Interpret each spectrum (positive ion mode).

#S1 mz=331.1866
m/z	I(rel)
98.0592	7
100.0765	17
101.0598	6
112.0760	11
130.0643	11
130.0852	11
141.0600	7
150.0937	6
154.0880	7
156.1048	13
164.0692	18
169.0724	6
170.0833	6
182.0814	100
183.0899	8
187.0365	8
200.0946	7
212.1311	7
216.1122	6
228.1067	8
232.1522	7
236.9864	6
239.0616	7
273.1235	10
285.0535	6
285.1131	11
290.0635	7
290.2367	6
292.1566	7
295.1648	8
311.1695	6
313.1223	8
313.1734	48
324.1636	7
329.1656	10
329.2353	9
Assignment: Low-mass fragments fit 130.0643 C9H8N+, 101.0598 C5H9O2+. RT = 3.5 min

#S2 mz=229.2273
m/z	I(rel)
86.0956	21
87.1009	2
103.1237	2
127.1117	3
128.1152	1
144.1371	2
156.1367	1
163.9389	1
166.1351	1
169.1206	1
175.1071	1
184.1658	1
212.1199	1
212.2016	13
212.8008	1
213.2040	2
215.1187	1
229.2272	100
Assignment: Ion C13H29N2O+, likely [M+H]+ of C13H28N2O; structure open. This scan alone may not settle the call. RT = 3.7 min.
Peak assignments: 86.0956 C5H12N+; 127.1117 C8H15O+; 144.1371 C8H18NO+ (C5H11N lost); 229.2272 C13H29N2O+ (precursor)

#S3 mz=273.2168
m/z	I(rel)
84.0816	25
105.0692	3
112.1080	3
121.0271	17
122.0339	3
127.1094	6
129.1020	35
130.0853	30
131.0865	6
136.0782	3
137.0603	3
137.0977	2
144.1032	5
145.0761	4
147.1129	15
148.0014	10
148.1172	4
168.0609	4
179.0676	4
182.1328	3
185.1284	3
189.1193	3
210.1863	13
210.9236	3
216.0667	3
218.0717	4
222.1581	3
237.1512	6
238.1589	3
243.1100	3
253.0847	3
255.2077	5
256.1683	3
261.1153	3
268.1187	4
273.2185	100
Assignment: Low-mass fragments fit 147.1129 C6H15N2O2+, 129.1020 C6H13N2O+. RT = 3.4 min

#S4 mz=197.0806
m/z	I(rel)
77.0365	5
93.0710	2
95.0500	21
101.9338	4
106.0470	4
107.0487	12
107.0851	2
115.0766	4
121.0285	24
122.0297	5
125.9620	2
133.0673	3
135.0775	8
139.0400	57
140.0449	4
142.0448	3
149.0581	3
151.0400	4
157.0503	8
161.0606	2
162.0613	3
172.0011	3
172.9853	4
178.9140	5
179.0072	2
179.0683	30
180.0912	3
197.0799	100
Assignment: Composition C10H13O4+; not identified further. This ion alone may not settle the call. RT = 3.5 min

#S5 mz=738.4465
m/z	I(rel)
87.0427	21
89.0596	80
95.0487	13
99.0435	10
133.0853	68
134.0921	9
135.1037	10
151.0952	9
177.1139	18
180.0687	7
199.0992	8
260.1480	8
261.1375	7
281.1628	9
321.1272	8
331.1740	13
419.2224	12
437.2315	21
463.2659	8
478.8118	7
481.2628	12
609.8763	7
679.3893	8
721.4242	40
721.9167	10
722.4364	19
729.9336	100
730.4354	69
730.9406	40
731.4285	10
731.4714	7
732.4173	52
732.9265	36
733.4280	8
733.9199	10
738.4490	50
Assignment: Low-mass fragments fit 133.0853 C6H13O3+, 99.0435 C5H7O2+, 95.0487 C6H7O+, 89.0596 C4H9O2+. Commonly read as 133.0853 (polyethylene glycol unit), 89.0596 (polyethylene glycol unit), though other structures fit. RT = 3.7 min

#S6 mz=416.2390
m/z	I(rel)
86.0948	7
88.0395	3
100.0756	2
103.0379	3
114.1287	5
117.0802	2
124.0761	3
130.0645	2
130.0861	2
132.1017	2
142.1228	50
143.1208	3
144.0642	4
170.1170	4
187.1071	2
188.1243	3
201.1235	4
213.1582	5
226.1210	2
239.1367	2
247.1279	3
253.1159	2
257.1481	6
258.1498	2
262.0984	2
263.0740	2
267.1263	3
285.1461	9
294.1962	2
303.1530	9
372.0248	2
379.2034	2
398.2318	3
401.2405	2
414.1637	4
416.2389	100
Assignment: Candidate ion formulas, none certain: C19H34N3O7+, score 0.72. The first would be C19H33N3O7 as [M+H]+. If C19H34N3O7+: peaks explained: 303.1530 C13H23N2O6+, 257.1481 C12H21N2O4+, 247.1279 C10H19N2O5+, 213.1582 C11H21N2O2+, 201.1235 C9H17N2O3+, 170.1170 C9H16NO2+, 144.0642 C6H10NO3+, 142.1228 C8H16NO+, 132.1017 C6H14NO2+, 130.0861 C6H12NO2+, 124.0761 C7H10NO+, 103.0379 C4H7O3+, 88.0395 C3H6NO2+. RT = 3.6 min

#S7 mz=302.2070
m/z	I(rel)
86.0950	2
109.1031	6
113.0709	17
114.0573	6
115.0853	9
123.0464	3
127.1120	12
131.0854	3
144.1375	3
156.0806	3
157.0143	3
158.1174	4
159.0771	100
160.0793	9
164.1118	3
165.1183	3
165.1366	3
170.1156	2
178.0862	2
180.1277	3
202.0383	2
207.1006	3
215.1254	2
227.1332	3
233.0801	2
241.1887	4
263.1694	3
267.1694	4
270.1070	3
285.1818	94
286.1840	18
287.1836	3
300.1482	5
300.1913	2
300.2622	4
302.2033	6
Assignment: Ion C14H28N3O4+, likely [M+H]+ of C14H27N3O4; structure open. RT = 3.8 min

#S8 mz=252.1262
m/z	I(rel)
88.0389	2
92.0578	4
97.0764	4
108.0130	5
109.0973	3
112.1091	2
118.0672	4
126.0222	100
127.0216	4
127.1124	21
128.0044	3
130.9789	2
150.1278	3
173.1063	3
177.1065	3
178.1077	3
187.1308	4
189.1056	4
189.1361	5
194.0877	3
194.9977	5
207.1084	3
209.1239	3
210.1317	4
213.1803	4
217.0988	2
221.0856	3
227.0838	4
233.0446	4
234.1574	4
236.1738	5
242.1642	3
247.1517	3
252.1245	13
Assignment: [M+H]+ of C10H21NO4S; a weak lead is 2-(octanoylamino)ethanesulfonic acid, CCCCCCCC(=O)NCCS(=O)(=O)O or something close to it. Likely class: Fatty Acyls. RT = 3.4 min.
Chance of each structure for C10H21NO4S [M+H]+: 2-(octanoylamino)ethanesulfonic acid, CCCCCCCC(=O)NCCS(=O)(=O)O: 0.21; 2-[[(4R)-4,5-dimethylhexanoyl]amino]ethanesulfonic acid, CC(C)C(C)CCC(=O)NCCS(=O)(=O)O: 0.07; 2-(5,5-dimethylhexanoylamino)ethanesulfonic acid, CC(C)(C)CCCC(=O)NCCS(=O)(=O)O: 0.07; none of these: 0.65
Peak assignments: 126.0222 C2H8NO3S+; 127.0216 C6H7OS+; 252.1245 C10H22NO4S+ (precursor)

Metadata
Organism: Homo sapiens
Acquired on: maXis
Study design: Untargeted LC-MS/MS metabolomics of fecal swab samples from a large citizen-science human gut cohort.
Clinical group: unhealthy (not otherwise specified)
Extract: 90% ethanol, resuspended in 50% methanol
Material: feces
Data set: AmericanGut3K dataset
MassIVE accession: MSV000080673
